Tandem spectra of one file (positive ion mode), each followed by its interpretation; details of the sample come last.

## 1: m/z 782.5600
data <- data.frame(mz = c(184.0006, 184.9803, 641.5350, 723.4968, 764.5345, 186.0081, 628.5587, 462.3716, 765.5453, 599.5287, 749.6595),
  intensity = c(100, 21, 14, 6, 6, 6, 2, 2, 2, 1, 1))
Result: Ion formula C42H82NNaO8P+; adduct and structure open. Another ion of the same compound would help confirm this. RT = 2082 s

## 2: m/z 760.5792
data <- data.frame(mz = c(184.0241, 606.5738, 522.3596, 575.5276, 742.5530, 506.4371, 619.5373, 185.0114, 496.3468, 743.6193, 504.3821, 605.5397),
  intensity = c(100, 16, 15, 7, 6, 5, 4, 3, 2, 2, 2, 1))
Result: Ion formula C42H83NO8P+; adduct and structure open. A better scan would help confirm this. RT = 2057 s

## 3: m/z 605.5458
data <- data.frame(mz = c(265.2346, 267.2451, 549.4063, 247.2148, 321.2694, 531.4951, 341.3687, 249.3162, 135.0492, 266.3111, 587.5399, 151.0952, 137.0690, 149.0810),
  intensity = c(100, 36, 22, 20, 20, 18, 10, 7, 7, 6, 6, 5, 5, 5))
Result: Ion formula C39H73O4+; adduct and structure open. A better scan would help confirm this. RT = 2055 s

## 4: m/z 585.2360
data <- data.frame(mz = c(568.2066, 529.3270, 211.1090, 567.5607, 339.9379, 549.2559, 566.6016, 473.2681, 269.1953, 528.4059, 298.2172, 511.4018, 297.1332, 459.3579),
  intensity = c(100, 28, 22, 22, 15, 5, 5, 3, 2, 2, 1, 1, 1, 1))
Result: Tentative formulas, best first: C29H37N4O7S+ (score 0.17, explains 43%); C32H36F3N2O3S+ (score 0.14, explains 49%). RT = 2053 s

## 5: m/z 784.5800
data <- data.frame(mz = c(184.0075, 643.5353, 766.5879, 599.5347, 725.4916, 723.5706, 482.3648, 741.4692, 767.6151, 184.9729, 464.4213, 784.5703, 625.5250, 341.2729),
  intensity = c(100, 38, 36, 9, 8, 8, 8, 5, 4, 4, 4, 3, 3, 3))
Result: Ion formula probably C44H83NO8P+. RT = 2085 s

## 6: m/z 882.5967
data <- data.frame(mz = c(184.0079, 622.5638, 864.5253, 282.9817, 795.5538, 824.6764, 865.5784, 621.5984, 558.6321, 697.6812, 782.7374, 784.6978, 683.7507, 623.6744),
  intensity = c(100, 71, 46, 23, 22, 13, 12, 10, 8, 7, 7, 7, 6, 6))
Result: Ion formula probably C52H85NO8P+. A better scan would help confirm this. RT = 2092 s

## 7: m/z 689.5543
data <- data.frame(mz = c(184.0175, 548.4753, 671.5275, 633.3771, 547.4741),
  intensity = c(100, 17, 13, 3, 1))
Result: Ion formula probably C38H78N2O6P+. RT = 2056 s

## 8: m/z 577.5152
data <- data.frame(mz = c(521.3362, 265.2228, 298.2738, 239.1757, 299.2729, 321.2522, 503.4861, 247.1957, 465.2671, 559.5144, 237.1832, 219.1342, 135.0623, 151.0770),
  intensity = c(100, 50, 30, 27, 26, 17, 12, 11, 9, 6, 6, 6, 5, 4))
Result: Ion formula probably C37H69O4+. A better scan would help confirm this. RT = 2097 s

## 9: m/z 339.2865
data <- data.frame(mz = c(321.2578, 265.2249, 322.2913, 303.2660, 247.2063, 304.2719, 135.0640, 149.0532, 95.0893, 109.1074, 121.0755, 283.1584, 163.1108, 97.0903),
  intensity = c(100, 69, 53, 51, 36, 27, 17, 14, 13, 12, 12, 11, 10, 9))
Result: Ion formula C21H39O3+; adduct and structure open. A better scan would help confirm this. Much of the strong signal is not assigned to this ion. RT = 2101 s

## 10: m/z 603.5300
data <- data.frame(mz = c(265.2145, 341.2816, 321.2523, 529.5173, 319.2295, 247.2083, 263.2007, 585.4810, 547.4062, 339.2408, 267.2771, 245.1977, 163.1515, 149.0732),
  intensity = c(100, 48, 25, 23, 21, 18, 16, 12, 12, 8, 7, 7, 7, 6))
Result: Ion formula probably C39H71O4+. RT = 2083 s

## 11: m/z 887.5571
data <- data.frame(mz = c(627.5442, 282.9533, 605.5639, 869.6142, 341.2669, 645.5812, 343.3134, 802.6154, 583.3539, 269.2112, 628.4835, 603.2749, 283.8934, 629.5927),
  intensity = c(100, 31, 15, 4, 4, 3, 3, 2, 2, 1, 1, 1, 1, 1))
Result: A weak lead: PI 38:4, C47H83O13P, [M+H]+. A better scan would help confirm this. RT = 2047 s.
Fragment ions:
- 605.5639 = C43H73O+

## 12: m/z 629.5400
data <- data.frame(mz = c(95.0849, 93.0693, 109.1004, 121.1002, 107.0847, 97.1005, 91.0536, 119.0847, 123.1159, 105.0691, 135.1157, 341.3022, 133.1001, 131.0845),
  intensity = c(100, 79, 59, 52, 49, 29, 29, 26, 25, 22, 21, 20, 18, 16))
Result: Small ions: 135.1157 C10H15+, 133.1001 C10H13+, 131.0845 C10H11+, 123.1159 C9H15+, 121.1002 C9H13+, 119.0847 C9H11+, 109.1004 C8H13+, 107.0847 C8H11+, 105.0691 C8H9+, 97.1005 C7H13+, 95.0849 C7H11+, 93.0693 C7H9+, 91.0536 C7H7+. Often a marker: 91.0536 (benzyl or tropylium); isomers are possible. Tentative formulas, best first: C36H73N2O6+ (score 0.35, explains 100%). RT = 2069 s

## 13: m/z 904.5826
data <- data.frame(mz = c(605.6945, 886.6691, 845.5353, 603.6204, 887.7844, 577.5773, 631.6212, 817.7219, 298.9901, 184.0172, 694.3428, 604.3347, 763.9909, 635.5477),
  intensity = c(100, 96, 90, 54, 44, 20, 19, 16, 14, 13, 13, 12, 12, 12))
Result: Ion formula probably C47H87NO13P+. A better scan would help confirm this. RT = 2096 s

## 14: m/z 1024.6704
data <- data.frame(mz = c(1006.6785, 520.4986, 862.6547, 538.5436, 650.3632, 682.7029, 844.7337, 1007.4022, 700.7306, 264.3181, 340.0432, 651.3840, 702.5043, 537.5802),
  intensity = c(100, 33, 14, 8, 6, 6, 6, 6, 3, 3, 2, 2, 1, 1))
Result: Ion formula probably C52H98NO18+. Much of the strong signal is not assigned to this ion. RT = 2104 s

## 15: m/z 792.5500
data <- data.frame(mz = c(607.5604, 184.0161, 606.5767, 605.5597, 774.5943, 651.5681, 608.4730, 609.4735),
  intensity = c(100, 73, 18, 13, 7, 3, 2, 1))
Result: Ion formula probably C45H79NO8P+. RT = 2081 s.
Fragment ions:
- 605.5597 = C43H73O+
- 606.5767 = C39H76NO3+
- 607.5604 = C39H75O4+

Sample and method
Organism: Homo sapiens
Mass spectrometer: LTQ Orbitrap Velos
Preparation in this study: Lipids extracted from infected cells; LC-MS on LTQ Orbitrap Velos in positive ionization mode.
This injection: dose: MOI 5; material: cells; time: 60 h post-infection; treatment: icSARS-CoV delta ORF6 mutant infection; strain: 2B4; method: lipidomics, positive ionization, LTQ Orbitrap Velos
Data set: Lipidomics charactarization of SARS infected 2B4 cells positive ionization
Keywords: proteomics
MassIVE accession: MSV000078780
